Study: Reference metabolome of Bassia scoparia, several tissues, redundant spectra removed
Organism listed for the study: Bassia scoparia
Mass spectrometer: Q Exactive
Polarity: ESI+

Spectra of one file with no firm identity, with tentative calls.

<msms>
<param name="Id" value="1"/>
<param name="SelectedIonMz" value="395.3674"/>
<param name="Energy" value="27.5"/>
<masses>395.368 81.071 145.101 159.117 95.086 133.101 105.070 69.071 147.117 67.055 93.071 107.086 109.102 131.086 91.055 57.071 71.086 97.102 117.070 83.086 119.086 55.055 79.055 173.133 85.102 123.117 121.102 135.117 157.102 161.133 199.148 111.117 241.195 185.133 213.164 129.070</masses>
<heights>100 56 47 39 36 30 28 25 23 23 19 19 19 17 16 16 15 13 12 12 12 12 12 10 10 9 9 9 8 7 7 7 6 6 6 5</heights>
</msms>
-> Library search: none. Candidate ion formulas, none certain: C29H47+ 0.79. Under C29H47+: assigned ions: 159.117 C12H15+, 145.101 C11H13+, 81.071 C6H9+.

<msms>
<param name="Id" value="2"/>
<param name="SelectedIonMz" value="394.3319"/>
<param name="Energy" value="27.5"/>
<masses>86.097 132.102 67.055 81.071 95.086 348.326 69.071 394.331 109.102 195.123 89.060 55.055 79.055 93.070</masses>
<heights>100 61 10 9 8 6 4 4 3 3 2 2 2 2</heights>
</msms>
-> Main product ions: 132.102 C6H14NO2+, 86.097 C5H12N+, 67.055 C5H7+. A weak lead: FA 18:2 amide of leucine, C24H43NO3, [M+H]+. Estimated probability 0.64.

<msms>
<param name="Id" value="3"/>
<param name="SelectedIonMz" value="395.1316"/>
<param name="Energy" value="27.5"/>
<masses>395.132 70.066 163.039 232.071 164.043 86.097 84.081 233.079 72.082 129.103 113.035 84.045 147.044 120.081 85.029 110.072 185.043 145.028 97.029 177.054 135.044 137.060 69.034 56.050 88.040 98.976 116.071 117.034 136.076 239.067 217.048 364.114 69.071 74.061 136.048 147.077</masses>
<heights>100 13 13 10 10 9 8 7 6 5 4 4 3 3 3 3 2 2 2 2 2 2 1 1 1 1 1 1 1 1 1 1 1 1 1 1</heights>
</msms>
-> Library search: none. Formula: undetermined. Precursor loses C6H10O5 to 233.079. Small ions: 129.103 C6H13N2O+, 86.097 C5H12N+, 84.081 C5H10N+. Possible markers: 86.097 (leucine or isoleucine immonium), 84.081 (lysine or pipecolate immonium).

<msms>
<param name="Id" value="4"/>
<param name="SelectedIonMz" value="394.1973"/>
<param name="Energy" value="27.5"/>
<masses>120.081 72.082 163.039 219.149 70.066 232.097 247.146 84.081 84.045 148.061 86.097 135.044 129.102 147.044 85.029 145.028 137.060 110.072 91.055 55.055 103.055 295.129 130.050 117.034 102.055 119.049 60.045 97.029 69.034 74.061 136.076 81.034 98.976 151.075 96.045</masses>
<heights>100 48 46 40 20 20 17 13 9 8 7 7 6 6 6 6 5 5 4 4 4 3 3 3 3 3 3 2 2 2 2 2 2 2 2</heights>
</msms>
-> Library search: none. Formula: undetermined. Small ions: 120.081 C8H10N+, 84.081 C5H10N+, 84.045 C4H6NO+. Possible markers: 120.081 (phenylalanine immonium).

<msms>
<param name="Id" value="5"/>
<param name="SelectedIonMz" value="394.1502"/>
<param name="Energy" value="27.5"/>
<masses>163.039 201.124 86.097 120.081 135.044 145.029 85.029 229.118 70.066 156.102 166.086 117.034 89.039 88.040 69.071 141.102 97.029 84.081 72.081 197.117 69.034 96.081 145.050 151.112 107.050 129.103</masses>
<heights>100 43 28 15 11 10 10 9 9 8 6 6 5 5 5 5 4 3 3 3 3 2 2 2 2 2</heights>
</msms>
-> Main product ions: 163.039 C9H7O3+, 120.081 C8H10N+, 86.097 C5H12N+. Likely formula C19H23NO8 ([M+H]+, ion C19H24NO8+). Likely class: Organooxygen compounds. Estimated probability 0.86.

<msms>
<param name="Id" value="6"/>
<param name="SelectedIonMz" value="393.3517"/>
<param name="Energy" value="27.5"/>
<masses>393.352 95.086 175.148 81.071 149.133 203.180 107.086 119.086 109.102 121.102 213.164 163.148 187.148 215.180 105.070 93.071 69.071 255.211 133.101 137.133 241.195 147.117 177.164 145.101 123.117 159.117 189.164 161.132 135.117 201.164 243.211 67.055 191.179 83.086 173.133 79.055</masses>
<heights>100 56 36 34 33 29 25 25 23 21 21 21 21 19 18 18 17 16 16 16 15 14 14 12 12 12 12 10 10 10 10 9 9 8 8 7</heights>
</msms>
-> Peaks explained: 175.148 C13H19+, 149.133 C11H17+, 95.086 C7H11+, 81.071 C6H9+. Best ion formula, uncertain: C29H45+. Estimated probability 0.86.

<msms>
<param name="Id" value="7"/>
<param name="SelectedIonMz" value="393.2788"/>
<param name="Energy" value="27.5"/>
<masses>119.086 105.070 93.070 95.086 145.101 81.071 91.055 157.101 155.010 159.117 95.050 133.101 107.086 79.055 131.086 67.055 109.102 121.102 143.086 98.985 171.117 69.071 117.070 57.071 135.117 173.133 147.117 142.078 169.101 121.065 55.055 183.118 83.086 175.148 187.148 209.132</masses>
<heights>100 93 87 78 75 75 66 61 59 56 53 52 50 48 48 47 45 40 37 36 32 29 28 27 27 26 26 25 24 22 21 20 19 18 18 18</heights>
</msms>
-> Fragments: 119.086 C9H11+, 105.070 C8H9+, 93.070 C7H9+. Likely formula C27H36O2 ([M+H]+, ion C27H37O2+). Likely class: Prenol lipids. Estimated probability 0.74.
Chance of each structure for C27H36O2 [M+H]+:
  3-hydroxy-10'-apo-alpha-carotenal, CC(C=CC=O)=CC=CC=C(C)C=CC=C(C)C=CC1C(C)=CC(O)CC1(C)C, p=37%
  not listed, p=63%

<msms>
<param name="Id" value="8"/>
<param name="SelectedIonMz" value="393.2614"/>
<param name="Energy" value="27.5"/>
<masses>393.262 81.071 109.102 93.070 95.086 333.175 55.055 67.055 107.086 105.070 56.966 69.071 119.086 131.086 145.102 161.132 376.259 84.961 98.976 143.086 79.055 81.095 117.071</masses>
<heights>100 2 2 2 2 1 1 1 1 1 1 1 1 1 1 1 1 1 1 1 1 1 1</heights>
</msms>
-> Best ion formula, uncertain: C21H38NaO5+. The call may need more than this one scan. Estimated probability 0.62.

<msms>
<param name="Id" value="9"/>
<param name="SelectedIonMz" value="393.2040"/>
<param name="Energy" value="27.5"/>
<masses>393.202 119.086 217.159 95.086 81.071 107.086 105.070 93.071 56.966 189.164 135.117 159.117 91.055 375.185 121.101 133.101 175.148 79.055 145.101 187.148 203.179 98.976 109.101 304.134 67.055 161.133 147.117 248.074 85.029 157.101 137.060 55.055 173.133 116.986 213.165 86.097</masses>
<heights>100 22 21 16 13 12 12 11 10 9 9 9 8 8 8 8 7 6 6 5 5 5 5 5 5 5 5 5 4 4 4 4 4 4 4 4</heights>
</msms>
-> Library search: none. Formula: undetermined. Small ions: 119.086 C9H11+, 107.086 C8H11+, 105.070 C8H9+.

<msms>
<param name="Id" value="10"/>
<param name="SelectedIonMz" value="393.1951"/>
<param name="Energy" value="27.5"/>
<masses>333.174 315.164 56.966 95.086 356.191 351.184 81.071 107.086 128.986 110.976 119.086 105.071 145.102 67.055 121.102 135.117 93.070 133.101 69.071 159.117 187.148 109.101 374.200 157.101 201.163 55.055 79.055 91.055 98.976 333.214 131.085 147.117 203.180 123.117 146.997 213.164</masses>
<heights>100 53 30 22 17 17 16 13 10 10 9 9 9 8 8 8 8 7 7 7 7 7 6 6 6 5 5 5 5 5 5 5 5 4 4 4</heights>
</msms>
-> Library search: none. Formula: undetermined. Precursor loses C2H4O2 to 333.174. Small ions: 107.086 C8H11+, 95.086 C7H11+, 81.071 C6H9+.

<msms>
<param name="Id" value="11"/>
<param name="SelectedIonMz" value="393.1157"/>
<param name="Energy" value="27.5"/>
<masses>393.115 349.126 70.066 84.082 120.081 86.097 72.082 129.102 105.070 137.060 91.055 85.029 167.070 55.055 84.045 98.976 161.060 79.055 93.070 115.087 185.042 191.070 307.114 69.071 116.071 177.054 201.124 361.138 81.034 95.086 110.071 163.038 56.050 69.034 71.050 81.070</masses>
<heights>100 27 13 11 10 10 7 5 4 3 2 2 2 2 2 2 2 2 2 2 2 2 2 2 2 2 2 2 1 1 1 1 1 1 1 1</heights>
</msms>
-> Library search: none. Formula: undetermined. Precursor loses CO2 to 349.126. Small ions: 129.102 C6H13N2O+, 120.081 C8H10N+, 86.097 C5H12N+. Possible markers: 120.081 (phenylalanine immonium), 86.097 (leucine or isoleucine immonium).

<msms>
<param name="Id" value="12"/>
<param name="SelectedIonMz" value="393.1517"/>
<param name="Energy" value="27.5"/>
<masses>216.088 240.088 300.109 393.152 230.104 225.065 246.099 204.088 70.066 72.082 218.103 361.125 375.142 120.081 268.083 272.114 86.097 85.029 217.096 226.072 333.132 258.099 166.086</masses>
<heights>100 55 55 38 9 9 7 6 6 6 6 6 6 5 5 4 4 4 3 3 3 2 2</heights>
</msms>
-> [M+H]+ of C16H20N6O6; best candidate, uncertain: COC(=O)NC(C(=O)OC)C(O)Cc1c(C)nc2n(C)c3nc[nH]c3c(=O)n12. Likely class: Carboxylic acids and derivatives. Estimated probability 0.65.
Chance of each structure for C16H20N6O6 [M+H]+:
  COC(=O)NC(C(=O)OC)C(O)Cc1c(C)nc2n(C)c3nc[nH]c3c(=O)n12, p=65%
  COC(=O)NC(CC(O)c1c(C)nc2n(C)c3nc[nH]c3c(=O)n12)C(=O)OC (in silico), p=3%
  not listed, p=32%

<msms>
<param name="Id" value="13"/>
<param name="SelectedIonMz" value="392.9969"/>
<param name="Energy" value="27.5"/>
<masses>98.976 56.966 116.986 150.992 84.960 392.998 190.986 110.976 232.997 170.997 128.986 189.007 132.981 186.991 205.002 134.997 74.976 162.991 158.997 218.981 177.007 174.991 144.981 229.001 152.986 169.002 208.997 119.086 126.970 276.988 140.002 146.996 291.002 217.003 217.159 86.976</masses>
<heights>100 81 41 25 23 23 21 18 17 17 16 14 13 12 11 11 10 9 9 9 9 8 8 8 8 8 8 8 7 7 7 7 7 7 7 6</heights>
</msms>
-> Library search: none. Formula: undetermined. Small ions: 119.086 C9H11+.

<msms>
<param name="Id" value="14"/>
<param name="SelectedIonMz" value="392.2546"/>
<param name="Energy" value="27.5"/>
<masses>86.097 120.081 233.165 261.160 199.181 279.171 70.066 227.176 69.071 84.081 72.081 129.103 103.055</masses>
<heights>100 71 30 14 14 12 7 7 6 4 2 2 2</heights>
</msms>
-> Fragment formulas: 261.160 C15H21N2O2+, 233.165 C14H21N2O+, 120.081 C8H10N+, 86.097 C5H12N+. Tentatively Leu-Phe-Ile, CCC(C)C(NC(=O)C(Cc1ccccc1)NC(=O)C(N)CC(C)C)C(=O)O or a related isomer (C21H33N3O4, [M+H]+). Likely class: Polypeptides. Estimated probability 0.53.
Chance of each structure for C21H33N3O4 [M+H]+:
  Ile-Phe-Ile, CCC(C)C(N)C(=O)NC(Cc1ccccc1)C(=O)NC(C(=O)O)C(C)CC, p=9%
  Leu-Phe-Ile, CCC(C)C(NC(=O)C(Cc1ccccc1)NC(=O)C(N)CC(C)C)C(=O)O, p=7%
  Leu-Phe-Leu, CC(C)CC(N)C(=O)NC(Cc1ccccc1)C(=O)NC(CC(C)C)C(=O)O, p=5%
  Ile-Phe-Leu, CCC(C)C(N)C(=O)NC(Cc1ccccc1)C(=O)NC(CC(C)C)C(=O)O, p=3%
  not listed, p=76%

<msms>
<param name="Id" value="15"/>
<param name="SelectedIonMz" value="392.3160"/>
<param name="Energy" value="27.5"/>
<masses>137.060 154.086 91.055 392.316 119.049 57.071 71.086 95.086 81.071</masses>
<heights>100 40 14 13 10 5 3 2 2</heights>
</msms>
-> Tentatively N-hexadecanoyl-dopamine, CCCCCCCCCCCCCCCC(=O)NCCc1ccc(O)c(O)c1 or a related isomer (C24H41NO3, [M+H]+). Likely class: Phenols. Estimated probability 0.66.
Chance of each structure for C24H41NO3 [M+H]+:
  N-hexadecanoyl-dopamine, CCCCCCCCCCCCCCCC(=O)NCCc1ccc(O)c(O)c1, p=66%
  not listed, p=34%

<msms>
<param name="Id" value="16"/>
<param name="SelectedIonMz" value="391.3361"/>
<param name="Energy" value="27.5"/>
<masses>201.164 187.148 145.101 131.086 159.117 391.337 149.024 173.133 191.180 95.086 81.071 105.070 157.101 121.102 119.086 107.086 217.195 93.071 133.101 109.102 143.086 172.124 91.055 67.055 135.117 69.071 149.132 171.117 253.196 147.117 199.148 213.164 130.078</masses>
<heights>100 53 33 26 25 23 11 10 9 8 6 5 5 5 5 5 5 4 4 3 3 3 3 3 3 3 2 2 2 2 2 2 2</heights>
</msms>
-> Assigned ions: 201.164 C15H21+, 187.148 C14H19+. Best ion formula, uncertain: C29H43+. Estimated probability 0.74.
